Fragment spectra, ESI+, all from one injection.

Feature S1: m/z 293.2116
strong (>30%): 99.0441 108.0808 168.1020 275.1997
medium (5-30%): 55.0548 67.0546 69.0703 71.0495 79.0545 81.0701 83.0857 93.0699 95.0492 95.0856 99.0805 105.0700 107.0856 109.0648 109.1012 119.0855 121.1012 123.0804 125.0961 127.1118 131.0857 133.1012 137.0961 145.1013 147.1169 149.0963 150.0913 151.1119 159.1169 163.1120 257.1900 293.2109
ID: Assigned ions: 275.1997 C18H27O2+, 151.1119 C10H15O+, 99.0441 C5H7O2+. The ion is C18H29O3+. Elutes at 3.9 min.

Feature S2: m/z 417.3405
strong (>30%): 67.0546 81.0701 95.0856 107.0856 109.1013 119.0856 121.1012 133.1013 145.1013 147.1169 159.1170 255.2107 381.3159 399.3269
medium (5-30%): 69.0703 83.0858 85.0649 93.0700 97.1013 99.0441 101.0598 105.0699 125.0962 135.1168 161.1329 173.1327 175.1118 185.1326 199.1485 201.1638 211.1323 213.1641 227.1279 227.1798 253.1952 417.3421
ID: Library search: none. Formula: undetermined. By mass alone: 159.1170 C12H15+, 145.1013 C11H13+, 109.1013 C8H13+, 95.0856 C7H11+, 81.0701 C6H9+. Elutes at 4.3 min.

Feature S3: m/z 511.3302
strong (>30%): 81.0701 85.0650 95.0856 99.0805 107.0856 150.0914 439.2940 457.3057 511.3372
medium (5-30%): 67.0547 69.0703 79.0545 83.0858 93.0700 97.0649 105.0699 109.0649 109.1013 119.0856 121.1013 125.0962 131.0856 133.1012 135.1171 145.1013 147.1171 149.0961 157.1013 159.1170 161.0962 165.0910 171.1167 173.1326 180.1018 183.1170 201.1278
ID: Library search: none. Formula: undetermined. By mass alone: 107.0856 C8H11+, 95.0856 C7H11+, 93.0700 C7H9+, 81.0701 C6H9+, 67.0547 C5H7+. Elutes at 3.9 min.

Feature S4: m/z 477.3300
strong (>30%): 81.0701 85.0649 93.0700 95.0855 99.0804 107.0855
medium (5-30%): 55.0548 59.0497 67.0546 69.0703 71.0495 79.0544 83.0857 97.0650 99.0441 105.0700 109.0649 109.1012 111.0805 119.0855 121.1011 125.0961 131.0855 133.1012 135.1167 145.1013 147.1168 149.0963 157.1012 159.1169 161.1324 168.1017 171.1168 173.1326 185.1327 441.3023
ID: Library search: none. Formula candidates: C27H45N2O5+, score 0.12. By mass alone: 109.1012 C8H13+, 107.0855 C8H11+, 95.0855 C7H11+, 93.0700 C7H9+, 81.0701 C6H9+. Elutes at 4.0 min.

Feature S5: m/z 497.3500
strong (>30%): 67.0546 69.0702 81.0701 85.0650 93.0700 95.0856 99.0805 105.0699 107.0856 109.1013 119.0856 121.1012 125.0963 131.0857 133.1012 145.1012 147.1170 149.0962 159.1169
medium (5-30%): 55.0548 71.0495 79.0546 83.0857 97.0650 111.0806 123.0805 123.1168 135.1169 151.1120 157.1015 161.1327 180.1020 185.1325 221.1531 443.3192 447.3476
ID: Tentative composition C28H49O7+. Another ion of the same compound would help confirm this. Elutes at 4.4 min.

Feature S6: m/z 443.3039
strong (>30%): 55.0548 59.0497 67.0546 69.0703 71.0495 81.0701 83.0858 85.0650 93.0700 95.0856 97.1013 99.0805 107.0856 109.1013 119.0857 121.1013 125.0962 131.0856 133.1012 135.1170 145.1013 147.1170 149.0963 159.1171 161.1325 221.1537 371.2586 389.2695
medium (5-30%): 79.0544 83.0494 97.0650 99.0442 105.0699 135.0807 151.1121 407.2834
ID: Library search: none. Formula candidates: C30H39N2O+, score 0.10. Neutral losses: 2 H2O to 407.2834. By mass alone: 109.1013 C8H13+, 107.0856 C8H11+, 95.0856 C7H11+, 93.0700 C7H9+, 81.0701 C6H9+. Elutes at 4.4 min.

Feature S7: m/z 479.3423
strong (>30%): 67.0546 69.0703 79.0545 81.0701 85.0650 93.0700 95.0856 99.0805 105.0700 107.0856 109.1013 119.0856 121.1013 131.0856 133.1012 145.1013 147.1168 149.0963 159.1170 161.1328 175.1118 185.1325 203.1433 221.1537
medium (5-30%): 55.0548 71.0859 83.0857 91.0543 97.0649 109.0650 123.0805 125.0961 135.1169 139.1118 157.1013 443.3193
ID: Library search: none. Formula: undetermined. By mass alone: 119.0856 C9H11+, 95.0856 C7H11+, 93.0700 C7H9+, 81.0701 C6H9+, 69.0703 C5H9+. Elutes at 4.4 min.

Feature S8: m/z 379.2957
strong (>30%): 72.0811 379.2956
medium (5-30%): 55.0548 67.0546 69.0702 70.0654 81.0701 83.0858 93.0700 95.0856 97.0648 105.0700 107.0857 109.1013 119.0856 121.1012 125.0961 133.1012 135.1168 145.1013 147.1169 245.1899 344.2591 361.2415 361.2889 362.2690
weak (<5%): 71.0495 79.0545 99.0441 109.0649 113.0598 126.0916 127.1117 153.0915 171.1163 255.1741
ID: Assigned ions: 95.0856 C7H11+, 72.0811 C4H10N+. C22H39N2O3+; most likely C22H38N2O3 as [M+H]+. No structure assigned. Elutes at 3.9 min.

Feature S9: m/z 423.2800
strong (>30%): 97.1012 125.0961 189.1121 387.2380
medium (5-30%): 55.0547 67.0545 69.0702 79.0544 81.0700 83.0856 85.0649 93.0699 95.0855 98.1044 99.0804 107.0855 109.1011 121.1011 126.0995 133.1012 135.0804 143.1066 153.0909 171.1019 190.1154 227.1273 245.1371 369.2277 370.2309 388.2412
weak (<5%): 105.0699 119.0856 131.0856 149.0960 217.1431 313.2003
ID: Tentative composition C20H40NO8+. What was isolated is the M+1 isotope of that ion. Elutes at 4.1 min.

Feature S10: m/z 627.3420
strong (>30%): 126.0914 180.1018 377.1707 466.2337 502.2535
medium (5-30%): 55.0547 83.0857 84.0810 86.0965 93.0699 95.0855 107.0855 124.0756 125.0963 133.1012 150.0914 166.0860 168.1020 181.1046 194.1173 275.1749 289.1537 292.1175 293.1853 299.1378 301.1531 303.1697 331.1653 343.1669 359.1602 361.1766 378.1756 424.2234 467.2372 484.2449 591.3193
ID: Fragments: 466.2337 C26H32N3O5+, 377.1707 C19H25N2O6+, 180.1018 C10H14NO2+. C33H47N4O8+; most likely C33H46N4O8 as [M+H]+. No structure assigned. Elutes at 4.0 min.

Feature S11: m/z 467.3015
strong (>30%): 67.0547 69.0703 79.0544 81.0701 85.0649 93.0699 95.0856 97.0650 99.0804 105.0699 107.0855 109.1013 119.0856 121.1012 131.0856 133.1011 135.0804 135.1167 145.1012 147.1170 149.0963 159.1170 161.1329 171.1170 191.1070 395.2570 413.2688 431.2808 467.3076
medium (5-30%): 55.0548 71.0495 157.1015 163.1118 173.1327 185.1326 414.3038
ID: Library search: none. Formula candidates: C26H43O7+, score 0.33. Neutral losses: 2 H2O to 431.2808, 3 H2O to 413.2688. By mass alone: 131.0856 C10H11+, 107.0855 C8H11+, 95.0856 C7H11+, 93.0699 C7H9+, 81.0701 C6H9+. Elutes at 4.3 min.

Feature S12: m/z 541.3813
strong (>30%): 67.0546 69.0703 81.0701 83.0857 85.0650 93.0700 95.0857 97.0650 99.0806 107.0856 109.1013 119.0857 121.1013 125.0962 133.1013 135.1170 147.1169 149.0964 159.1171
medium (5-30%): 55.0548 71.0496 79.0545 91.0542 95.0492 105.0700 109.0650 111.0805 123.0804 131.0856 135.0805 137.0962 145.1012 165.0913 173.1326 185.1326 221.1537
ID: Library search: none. Formula: undetermined. By mass alone: 109.1013 C8H13+, 107.0856 C8H11+, 95.0857 C7H11+, 93.0700 C7H9+, 81.0701 C6H9+. Elutes at 4.4 min.

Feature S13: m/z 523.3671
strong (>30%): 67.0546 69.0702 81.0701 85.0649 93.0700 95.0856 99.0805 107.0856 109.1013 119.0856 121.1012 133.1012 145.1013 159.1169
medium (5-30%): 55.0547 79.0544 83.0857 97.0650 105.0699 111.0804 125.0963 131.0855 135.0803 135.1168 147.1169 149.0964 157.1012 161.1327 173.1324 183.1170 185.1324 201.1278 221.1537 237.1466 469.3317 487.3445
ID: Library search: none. Formula candidates: C36H47N2O+, score 0.09. Neutral losses: 2 H2O to 487.3445. By mass alone: 107.0856 C8H11+, 95.0856 C7H11+, 93.0700 C7H9+, 81.0701 C6H9+, 69.0702 C5H9+. Elutes at 4.3 min.

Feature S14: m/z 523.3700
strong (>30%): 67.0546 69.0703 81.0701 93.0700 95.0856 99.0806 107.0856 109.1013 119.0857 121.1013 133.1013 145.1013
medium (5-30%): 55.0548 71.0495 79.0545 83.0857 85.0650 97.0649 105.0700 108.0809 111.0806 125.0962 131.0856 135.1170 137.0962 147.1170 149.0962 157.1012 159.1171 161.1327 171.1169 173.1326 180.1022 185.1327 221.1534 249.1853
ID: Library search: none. Formula: undetermined. By mass alone: 109.1013 C8H13+, 95.0856 C7H11+, 93.0700 C7H9+, 81.0701 C6H9+, 67.0546 C5H7+. Elutes at 4.4 min.

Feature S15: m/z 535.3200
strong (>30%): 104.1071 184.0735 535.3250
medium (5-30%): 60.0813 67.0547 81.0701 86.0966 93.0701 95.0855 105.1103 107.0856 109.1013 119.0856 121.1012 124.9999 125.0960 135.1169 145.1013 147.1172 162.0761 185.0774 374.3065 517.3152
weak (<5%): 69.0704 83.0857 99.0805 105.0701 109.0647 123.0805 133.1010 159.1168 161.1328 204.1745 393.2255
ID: A weak lead: PC 18:2, C26H48NO8P, [M+H]+. What was isolated is the M+1 isotope of that ion. Elutes at 4.4 min.

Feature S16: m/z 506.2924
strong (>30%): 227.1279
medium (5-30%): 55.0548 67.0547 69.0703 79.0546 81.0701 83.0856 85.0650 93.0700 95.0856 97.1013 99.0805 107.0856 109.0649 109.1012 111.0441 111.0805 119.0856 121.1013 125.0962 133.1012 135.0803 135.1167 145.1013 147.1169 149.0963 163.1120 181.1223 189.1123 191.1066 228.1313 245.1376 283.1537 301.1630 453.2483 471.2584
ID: C24H44NO10+; most likely C24H40O10 as [M+NH4]+. No structure assigned. Elutes at 4.1 min.

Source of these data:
Sample origin: Homo sapiens
Instrument: Q Exactive
Run details: clinical group: healthy; material: feces; extract: ethanol-water (9:1); method: C18 positive ESI, Q Exactive
Study: Amerindians UrbanizationGradient
